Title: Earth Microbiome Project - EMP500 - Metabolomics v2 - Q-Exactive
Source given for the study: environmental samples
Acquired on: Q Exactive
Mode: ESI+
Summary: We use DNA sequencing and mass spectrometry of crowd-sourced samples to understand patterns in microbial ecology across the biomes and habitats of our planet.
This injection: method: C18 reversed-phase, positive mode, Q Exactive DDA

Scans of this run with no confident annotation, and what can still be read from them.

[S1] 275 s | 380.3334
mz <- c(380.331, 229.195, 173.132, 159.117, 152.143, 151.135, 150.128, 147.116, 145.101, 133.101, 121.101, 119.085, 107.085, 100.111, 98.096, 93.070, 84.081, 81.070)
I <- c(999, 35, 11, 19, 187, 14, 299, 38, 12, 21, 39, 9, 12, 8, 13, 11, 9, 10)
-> Small ions: 159.117 C12H15+, 152.143 C10H18N+, 150.128 C10H16N+, 147.116 C11H15+, 133.101 C10H13+. No formula scored well. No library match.

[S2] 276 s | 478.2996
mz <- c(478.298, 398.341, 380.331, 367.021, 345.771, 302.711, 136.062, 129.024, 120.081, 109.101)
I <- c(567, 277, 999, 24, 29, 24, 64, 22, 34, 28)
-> Best ion formula, uncertain: C27H44NO4S+. Estimated probability 0.61.
Annotated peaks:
  380.331 C27H42N+
  398.341 C27H44NO+
  478.298 C27H44NO4S+ precursor

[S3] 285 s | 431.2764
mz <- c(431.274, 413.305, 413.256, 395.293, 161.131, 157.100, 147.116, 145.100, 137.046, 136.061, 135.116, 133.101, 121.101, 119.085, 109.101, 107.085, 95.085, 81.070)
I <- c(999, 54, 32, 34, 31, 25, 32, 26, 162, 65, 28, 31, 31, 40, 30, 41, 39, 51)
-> Small ions: 137.046 C5H5N4O+, 135.116 C10H15+, 133.101 C10H13+, 119.085 C9H11+, 109.101 C8H13+, 107.085 C8H11+, 95.085 C7H11+, 81.070 C6H9+. No formula scored well. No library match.

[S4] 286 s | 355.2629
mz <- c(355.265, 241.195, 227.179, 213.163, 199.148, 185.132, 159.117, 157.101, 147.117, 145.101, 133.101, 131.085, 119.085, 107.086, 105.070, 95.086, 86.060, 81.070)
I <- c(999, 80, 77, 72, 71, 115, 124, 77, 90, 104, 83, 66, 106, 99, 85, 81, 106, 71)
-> Small ions: 159.117 C12H15+, 157.101 C12H13+, 147.117 C11H15+, 145.101 C11H13+, 133.101 C10H13+, 131.085 C10H11+, 119.085 C9H11+, 107.086 C8H11+, 105.070 C8H9+, 95.086 C7H11+, 86.060 C4H8NO+, 81.070 C6H9+. No formula scored well. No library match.

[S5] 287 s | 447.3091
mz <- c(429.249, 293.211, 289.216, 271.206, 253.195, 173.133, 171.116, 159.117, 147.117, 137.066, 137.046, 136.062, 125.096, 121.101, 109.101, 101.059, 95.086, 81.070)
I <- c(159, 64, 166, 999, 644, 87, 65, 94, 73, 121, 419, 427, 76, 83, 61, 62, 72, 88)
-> Ion C27H43O5+, likely [M+H]+ of C27H42O5; structure open. Estimated probability 0.83.
Annotated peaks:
  81.070 C6H9+
  95.086 C7H11+
  101.059 C5H9O2+
  109.101 C8H13+
  125.096 C8H13O+
  147.117 C11H15+
  159.117 C12H15+
  171.116 C13H15+
  173.133 C13H17+
  253.195 C19H25+
  271.206 C19H27O+
  289.216 C19H29O2+
  293.211 C18H29O3+

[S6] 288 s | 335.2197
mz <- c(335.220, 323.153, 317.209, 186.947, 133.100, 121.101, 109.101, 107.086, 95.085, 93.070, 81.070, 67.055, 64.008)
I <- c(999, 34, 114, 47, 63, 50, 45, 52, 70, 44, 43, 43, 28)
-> Best ion formula, uncertain: C18H32NaO4+. Estimated probability 0.66.
Annotated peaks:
  67.055 C5H7+
  81.070 C6H9+
  93.070 C7H9+
  95.085 C7H11+
  107.086 C8H11+
  109.101 C8H13+
  133.100 C10H13+
  317.209 C18H30NaO3+
  335.220 C18H32NaO4+ precursor

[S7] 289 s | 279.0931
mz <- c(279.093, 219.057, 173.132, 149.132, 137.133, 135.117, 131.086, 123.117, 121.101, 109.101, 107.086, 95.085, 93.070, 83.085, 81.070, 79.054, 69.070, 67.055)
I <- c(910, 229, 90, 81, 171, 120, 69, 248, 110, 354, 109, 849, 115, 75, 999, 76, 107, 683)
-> Composition C18H16OP+; not identified further.

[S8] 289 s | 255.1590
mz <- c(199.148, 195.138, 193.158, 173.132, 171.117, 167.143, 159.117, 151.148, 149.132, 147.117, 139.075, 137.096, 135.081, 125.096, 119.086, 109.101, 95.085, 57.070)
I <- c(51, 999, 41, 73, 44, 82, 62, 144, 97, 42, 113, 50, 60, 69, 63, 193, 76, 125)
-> Ion C14H23O4+, likely [M+H]+ of C14H22O4; structure open. Estimated probability 0.88.
Annotated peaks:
  57.070 C4H9+
  95.085 C7H11+
  109.101 C8H13+
  119.086 C9H11+
  125.096 C8H13O+
  135.081 C9H11O+
  137.096 C9H13O+
  139.075 C8H11O2+
  147.117 C11H15+
  149.132 C11H17+
  151.148 C11H19+
  159.117 C12H15+
  167.143 C11H19O+
  171.117 C13H15+
  173.132 C13H17+
  193.158 C13H21O+
  195.138 C12H19O2+

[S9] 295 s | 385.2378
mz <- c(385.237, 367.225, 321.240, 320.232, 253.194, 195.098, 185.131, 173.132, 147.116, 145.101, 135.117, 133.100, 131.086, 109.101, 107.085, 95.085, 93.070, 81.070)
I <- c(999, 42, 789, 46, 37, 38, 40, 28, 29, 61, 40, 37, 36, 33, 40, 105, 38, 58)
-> Best ion formula, uncertain: C24H33O4+.

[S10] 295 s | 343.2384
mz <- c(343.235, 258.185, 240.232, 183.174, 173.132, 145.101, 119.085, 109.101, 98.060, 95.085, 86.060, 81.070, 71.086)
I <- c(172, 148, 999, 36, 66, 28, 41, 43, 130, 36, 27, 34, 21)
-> Small ions: 173.132 C13H17+, 98.060 C5H8NO+. Ranked ion formulas (unconfirmed): C21H31N2O2+ (95% of fragment height). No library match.

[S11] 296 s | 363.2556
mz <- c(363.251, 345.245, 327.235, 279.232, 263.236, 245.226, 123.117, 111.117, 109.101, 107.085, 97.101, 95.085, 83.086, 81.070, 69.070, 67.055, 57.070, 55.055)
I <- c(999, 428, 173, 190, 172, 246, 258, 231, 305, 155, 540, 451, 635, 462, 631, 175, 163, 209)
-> Best ion formula, uncertain: C22H35O4+. Estimated probability 0.80.
Annotated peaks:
  55.055 C4H7+
  57.070 C4H9+
  67.055 C5H7+
  69.070 C5H9+
  81.070 C6H9+
  83.086 C6H11+
  95.085 C7H11+
  97.101 C7H13+
  107.085 C8H11+
  109.101 C8H13+
  111.117 C8H15+
  123.117 C9H15+
  245.226 C18H29+
  263.236 C18H31O+
  279.232 C18H31O2+
  363.251 C22H35O4+ precursor

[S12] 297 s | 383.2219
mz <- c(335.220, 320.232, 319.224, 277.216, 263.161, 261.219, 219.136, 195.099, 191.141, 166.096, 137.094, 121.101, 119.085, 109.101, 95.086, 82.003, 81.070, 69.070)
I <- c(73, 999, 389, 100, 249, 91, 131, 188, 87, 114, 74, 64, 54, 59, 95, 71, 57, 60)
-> Small ions: 119.085 C9H11+, 109.101 C8H13+, 95.086 C7H11+, 81.070 C6H9+, 69.070 C5H9+. No formula scored well. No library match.

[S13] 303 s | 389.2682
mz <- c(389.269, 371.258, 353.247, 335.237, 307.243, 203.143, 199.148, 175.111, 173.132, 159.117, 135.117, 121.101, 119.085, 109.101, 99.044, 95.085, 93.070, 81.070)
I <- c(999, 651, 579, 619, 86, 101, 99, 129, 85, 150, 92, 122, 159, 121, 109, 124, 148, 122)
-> [M+H-2H2O]+ of C24H40O6; probably CC(CCC(=O)O)C1CCC2C3C(O)C(O)C4CC(O)CCC4(C)C3CC(O)C12C or a near isomer. Class: Steroids and steroid derivatives. Estimated probability 0.80.
Chance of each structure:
  3beta,7alpha,12alpha-Trihydroxychol-5-en-24-oic Acid, CC(CCC(=O)O)C1CCC2C3C(O)C=C4CC(O)CCC4(C)C3CC(O)C12C as [M+H-H2O]+: 0.11
  CC(CCC(=O)O)C1CCC2C3C(O)C(O)C4CC(O)CCC4(C)C3CC(O)C12C as [M+H-2H2O]+: 0.05
  CC(CCC(=O)O)C1CCC2C3C(=O)C(O)C4CC(O)CCC4(C)C3CCC12C as [M+H-H2O]+: 0.04
  other: 0.80
Annotated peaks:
  81.070 C6H9+
  93.070 C7H9+
  95.085 C7H11+
  99.044 C5H7O2+
  109.101 C8H13+
  119.085 C9H11+
  135.117 C10H15+
  159.117 C12H15+
  173.132 C13H17+
  175.111 C12H15O+
  199.148 C15H19+
  203.143 C14H19O+
  335.237 C24H31O+
  353.247 C24H33O2+
  371.258 C24H35O3+
  389.269 C24H37O4+ precursor

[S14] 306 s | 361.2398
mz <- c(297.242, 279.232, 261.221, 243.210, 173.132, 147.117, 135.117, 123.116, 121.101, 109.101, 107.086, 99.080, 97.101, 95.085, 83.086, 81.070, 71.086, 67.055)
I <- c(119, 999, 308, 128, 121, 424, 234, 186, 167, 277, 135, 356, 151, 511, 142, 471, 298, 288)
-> Small ions: 173.132 C13H17+, 147.117 C11H15+, 135.117 C10H15+, 123.116 C9H15+, 109.101 C8H13+, 107.086 C8H11+, 99.080 C6H11O+, 97.101 C7H13+, 95.085 C7H11+, 83.086 C6H11+, 81.070 C6H9+, 71.086 C5H11+, 67.055 C5H7+. Ranked ion formulas (unconfirmed): C19H37O4S+ (100% of fragment height). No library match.

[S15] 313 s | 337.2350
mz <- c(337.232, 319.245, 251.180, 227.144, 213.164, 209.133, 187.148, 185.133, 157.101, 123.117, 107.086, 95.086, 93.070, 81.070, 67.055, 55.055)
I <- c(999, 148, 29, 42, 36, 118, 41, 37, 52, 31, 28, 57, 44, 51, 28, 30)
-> Small ions: 123.117 C9H15+, 107.086 C8H11+, 95.086 C7H11+, 93.070 C7H9+, 81.070 C6H9+, 67.055 C5H7+. No formula scored well. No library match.

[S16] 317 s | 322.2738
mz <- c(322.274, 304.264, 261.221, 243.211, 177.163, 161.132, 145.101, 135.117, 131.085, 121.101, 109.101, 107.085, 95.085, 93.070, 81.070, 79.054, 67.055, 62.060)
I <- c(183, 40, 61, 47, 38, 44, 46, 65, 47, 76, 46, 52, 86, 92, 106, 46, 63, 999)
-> Tentatively the lipid NAE 18:3 (C20H35NO2, [M+H]+). Estimated probability 0.97.
Annotated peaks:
  62.060 C2H8NO+
  67.055 C5H7+
  79.054 C6H7+
  81.070 C6H9+
  93.070 C7H9+
  95.085 C7H11+
  107.085 C8H11+
  109.101 C8H13+
  131.085 C10H11+
  135.117 C10H15+
  145.101 C11H13+
  161.132 C12H17+
  243.211 C18H27+
  261.221 C18H29O+
  304.264 C20H34NO+
  322.274 C20H36NO2+ precursor

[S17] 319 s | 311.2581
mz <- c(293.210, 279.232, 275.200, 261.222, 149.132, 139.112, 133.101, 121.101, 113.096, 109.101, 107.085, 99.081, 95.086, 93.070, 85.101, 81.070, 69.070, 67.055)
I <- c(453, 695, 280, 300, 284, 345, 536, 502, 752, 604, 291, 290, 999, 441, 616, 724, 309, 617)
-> Tentatively the lipid FA 18:2;O methyl ester (C19H34O3, [M+H]+). Estimated probability 0.58.
Annotated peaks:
  67.055 C5H7+
  69.070 C5H9+
  81.070 C6H9+
  85.101 C6H13+
  93.070 C7H9+
  95.086 C7H11+
  99.081 C6H11O+
  107.085 C8H11+
  109.101 C8H13+
  113.096 C7H13O+
  133.101 C10H13+
  139.112 C9H15O+
  149.132 C11H17+
  279.232 C18H31O2+

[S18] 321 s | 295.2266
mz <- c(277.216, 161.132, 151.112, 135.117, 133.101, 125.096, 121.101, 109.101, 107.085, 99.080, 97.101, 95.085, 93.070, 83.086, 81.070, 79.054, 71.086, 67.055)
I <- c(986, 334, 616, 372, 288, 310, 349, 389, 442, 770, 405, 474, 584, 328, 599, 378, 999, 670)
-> Tentatively the lipid FA 18:3;O (C18H30O3, [M+H]+). Estimated probability 0.55.
Annotated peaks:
  67.055 C5H7+
  71.086 C5H11+
  79.054 C6H7+
  81.070 C6H9+
  83.086 C6H11+
  93.070 C7H9+
  95.085 C7H11+
  97.101 C7H13+
  99.080 C6H11O+
  107.085 C8H11+
  109.101 C8H13+
  125.096 C8H13O+
  133.101 C10H13+
  135.117 C10H15+
  151.112 C10H15O+
  161.132 C12H17+
  277.216 C18H29O2+

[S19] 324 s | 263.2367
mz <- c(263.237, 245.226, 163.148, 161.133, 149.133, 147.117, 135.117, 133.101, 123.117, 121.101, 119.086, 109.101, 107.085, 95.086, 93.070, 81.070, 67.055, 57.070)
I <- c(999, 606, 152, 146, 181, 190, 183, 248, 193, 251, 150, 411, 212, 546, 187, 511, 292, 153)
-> Composition C18H31O+; not identified further. Class: Fatty Acyls. Estimated probability 1.00.
Annotated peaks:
  57.070 C4H9+
  67.055 C5H7+
  81.070 C6H9+
  93.070 C7H9+
  95.086 C7H11+
  107.085 C8H11+
  109.101 C8H13+
  119.086 C9H11+
  123.117 C9H15+
  133.101 C10H13+
  135.117 C10H15+
  147.117 C11H15+
  149.133 C11H17+
  161.133 C12H17+
  163.148 C12H19+
  245.226 C18H29+
  263.237 C18H31O+ precursor

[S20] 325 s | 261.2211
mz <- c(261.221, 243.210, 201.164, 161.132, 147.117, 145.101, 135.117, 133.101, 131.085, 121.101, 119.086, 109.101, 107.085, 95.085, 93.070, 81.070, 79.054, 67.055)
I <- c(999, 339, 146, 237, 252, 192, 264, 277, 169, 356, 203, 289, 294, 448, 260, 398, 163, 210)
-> Tentatively the lipid FA 18:3 (C18H30O2, [M+H-H2O]+). Estimated probability 0.53.
Annotated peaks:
  67.055 C5H7+
  79.054 C6H7+
  81.070 C6H9+
  93.070 C7H9+
  95.085 C7H11+
  107.085 C8H11+
  109.101 C8H13+
  119.086 C9H11+
  131.085 C10H11+
  133.101 C10H13+
  135.117 C10H15+
  145.101 C11H13+
  147.117 C11H15+
  161.132 C12H17+
  201.164 C15H21+
  243.210 C18H27+
  261.221 C18H29O+ precursor

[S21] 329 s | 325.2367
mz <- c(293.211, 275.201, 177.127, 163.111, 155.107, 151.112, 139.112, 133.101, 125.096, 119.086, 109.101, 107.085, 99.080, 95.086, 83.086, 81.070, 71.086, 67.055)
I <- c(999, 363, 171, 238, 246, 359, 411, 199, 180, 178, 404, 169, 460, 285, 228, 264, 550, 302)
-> Tentatively the lipid FA 18:3;O2 methyl ester (C19H32O4, [M+H]+). Estimated probability 0.52.
Annotated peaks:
  67.055 C5H7+
  71.086 C5H11+
  81.070 C6H9+
  83.086 C6H11+
  95.086 C7H11+
  99.080 C6H11O+
  107.085 C8H11+
  109.101 C8H13+
  119.086 C9H11+
  125.096 C8H13O+
  133.101 C10H13+
  139.112 C9H15O+
  151.112 C10H15O+
  155.107 C9H15O2+
  163.111 C11H15O+
  177.127 C12H17O+
  275.201 C18H27O2+
  293.211 C18H29O3+

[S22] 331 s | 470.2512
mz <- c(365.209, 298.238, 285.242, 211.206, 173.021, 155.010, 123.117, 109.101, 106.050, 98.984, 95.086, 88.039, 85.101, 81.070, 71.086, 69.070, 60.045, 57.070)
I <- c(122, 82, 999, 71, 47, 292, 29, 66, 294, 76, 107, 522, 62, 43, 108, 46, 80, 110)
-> Tentatively the lipid LPS 14:0 (C20H40NO9P, [M+H]+). Estimated probability 0.59.
Annotated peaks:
  57.070 C4H9+
  60.045 C2H6NO+
  69.070 C5H9+
  71.086 C5H11+
  81.070 C6H9+
  85.101 C6H13+
  88.039 C3H6NO2+
  95.086 C7H11+
  98.984 H4O4P+
  106.050 C3H8NO3+
  109.101 C8H13+
  155.010 C3H8O5P+
  173.021 C3H10O6P+
  211.206 C14H27O+
  285.242 C17H33O3+
  298.238 C17H32NO3+
  365.209 C17H34O6P+

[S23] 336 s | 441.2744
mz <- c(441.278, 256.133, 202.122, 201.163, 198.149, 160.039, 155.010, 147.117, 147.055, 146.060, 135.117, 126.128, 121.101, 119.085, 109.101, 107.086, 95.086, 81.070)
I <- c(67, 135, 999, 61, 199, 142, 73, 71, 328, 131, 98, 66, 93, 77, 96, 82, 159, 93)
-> Ranked ion formulas (unconfirmed): C26H37N2O4+ (96% of fragment height). If right, neutral C26H36N2O4, [M+H]+. Assuming C26H37N2O4+: peaks explained: 256.133 C16H18NO2+, 202.122 C13H16NO+, 201.163 C15H21+, 198.149 C11H20NO2+, 160.039 C9H6NO2+, 147.117 C11H15+, 147.055 C8H7N2O+, 146.060 C9H8NO+, 135.117 C10H15+, 126.128 C8H16N+, 119.085 C9H11+, 109.101 C8H13+, 107.086 C8H11+, 95.086 C7H11+, 81.070 C6H9+. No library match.

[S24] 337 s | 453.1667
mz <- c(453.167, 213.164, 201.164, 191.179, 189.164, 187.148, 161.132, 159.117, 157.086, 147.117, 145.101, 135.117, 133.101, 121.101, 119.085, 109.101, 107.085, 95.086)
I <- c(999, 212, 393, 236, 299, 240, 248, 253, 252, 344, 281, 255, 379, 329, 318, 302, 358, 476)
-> Ranked ion formulas (unconfirmed): C22H30O8P+ (100% of fragment height); C24H25N2O7+ (100% of fragment height). If right, neutral C22H29O8P, [M+H]+. Assuming C22H30O8P+: fragments: 213.164 C16H21+, 201.164 C15H21+, 191.179 C14H23+, 189.164 C14H21+, 187.148 C14H19+, 161.132 C12H17+, 159.117 C12H15+, 157.086 C8H13O3+, 147.117 C11H15+, 145.101 C11H13+, 135.117 C10H15+, 133.101 C10H13+, 119.085 C9H11+, 109.101 C8H13+, 107.085 C8H11+, 95.086 C7H11+. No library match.

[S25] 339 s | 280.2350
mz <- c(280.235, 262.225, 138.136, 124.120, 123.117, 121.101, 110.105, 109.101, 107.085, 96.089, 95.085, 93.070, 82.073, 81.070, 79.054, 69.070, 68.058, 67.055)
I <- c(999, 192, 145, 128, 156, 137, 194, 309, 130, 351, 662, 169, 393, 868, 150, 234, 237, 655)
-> Composition C18H31O2+; not identified further. Class: Fatty Acyls. The selected precursor is its M+1 isotope peak. Estimated probability 0.98.
